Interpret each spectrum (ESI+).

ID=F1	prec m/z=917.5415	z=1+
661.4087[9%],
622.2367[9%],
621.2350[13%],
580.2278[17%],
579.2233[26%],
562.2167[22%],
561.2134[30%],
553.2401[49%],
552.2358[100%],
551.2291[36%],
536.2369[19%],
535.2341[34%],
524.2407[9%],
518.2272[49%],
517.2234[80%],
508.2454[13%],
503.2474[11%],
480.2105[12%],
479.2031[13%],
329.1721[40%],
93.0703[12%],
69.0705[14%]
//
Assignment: By mass alone: 93.0703 C7H9+, 69.0705 C5H9+. Eluted at 656 s.

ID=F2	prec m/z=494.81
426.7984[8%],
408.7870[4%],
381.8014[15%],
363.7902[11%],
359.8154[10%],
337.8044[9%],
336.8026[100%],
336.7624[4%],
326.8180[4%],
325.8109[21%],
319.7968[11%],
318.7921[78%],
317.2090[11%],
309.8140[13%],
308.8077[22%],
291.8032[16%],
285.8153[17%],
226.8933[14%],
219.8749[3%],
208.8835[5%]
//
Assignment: Likely inorganic or metal-containing ion. Confidence 0.80. Eluted at 656 s.

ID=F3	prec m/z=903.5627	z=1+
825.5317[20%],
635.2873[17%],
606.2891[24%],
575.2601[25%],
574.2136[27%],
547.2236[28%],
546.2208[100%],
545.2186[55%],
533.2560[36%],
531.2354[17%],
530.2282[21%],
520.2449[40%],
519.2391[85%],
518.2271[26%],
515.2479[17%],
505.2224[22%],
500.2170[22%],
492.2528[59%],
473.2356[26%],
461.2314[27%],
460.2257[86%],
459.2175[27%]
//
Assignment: No annotation. Eluted at 656 s.

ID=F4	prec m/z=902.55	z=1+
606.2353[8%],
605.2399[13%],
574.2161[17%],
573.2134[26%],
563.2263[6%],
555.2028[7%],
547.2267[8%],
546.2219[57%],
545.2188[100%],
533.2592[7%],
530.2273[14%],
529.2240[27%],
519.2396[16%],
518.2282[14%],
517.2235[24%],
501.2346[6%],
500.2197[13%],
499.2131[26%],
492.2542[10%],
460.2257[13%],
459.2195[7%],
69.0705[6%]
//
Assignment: Likely formula C55H72N4O7 ([M+H]+, ion C55H73N4O7+). What was isolated is the M+1 isotope of that ion. Confidence 0.81. Eluted at 657 s.

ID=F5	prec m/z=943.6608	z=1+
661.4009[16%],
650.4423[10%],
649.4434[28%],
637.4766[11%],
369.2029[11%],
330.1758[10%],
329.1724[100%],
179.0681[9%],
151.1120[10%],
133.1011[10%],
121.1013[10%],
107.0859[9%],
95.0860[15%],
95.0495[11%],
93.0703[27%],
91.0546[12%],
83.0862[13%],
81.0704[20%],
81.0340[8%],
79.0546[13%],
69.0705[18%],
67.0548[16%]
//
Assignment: By mass alone: 151.1120 C10H15O+, 107.0859 C8H11+, 95.0860 C7H11+, 95.0495 C6H7O+, 93.0703 C7H9+, 91.0546 C7H7+, 83.0862 C6H11+, 81.0704 C6H9+, 81.0340 C5H5O+, 79.0546 C6H7+, 69.0705 C5H9+, 67.0548 C5H7+. Eluted at 658 s.

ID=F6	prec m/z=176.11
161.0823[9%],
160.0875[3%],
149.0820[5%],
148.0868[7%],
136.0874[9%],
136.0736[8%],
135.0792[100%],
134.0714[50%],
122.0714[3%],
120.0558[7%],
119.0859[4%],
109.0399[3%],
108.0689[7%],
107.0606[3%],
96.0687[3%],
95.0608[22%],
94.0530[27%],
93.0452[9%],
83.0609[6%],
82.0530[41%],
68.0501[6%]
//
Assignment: Unassigned. Eluted at 659 s.

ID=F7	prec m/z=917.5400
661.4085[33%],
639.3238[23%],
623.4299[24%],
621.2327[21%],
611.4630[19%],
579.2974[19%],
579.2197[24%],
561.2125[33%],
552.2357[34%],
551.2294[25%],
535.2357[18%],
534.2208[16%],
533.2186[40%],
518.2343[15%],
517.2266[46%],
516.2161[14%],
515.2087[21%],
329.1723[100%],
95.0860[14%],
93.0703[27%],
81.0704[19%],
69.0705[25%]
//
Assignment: By mass alone: 95.0860 C7H11+, 93.0703 C7H9+, 81.0704 C6H9+, 69.0705 C5H9+. Eluted at 659 s.

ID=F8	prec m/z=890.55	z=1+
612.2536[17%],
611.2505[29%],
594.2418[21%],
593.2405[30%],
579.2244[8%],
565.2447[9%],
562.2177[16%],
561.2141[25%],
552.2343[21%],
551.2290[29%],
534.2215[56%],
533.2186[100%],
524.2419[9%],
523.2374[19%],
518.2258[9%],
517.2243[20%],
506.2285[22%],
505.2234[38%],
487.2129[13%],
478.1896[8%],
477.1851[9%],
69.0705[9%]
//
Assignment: Likely formula C54H72N4O7 ([M+H]+, ion C54H73N4O7+). What was isolated is the M+1 isotope of that ion. Confidence 0.82. Eluted at 659 s.

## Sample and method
Source: Euphorbiaceae
Instrument: Q-Exactive Plus
Preparation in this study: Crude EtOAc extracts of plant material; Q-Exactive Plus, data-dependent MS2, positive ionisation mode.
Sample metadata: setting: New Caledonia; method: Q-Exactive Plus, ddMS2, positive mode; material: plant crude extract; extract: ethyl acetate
Title: New Caledonian Euphorbiaceae part1
